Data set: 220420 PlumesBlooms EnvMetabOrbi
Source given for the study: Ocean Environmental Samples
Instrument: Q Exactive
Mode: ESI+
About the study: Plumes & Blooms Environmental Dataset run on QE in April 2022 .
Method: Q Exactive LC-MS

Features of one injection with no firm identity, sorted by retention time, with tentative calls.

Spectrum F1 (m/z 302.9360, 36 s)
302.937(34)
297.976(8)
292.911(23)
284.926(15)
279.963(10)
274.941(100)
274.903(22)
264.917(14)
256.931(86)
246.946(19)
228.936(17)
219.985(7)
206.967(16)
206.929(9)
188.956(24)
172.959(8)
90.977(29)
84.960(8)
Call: Likely inorganic or metal-containing ion.

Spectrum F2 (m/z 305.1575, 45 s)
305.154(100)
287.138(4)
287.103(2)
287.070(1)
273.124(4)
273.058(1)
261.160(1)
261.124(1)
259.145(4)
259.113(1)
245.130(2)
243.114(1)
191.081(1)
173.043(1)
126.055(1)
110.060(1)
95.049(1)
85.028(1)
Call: By mass alone: 126.055 C6H8NO2+, 110.060 C6H8NO+, 95.049 C6H7O+, 85.028 C4H5O2+.

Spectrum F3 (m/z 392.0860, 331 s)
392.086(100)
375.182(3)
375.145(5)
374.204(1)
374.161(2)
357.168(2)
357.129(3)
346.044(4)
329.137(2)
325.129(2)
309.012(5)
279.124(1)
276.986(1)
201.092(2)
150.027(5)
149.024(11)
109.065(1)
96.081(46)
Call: Candidate ion formulas, none certain: C14H19ClN3O8+ (58% of fragment height). By mass alone: 96.081 C6H10N+.
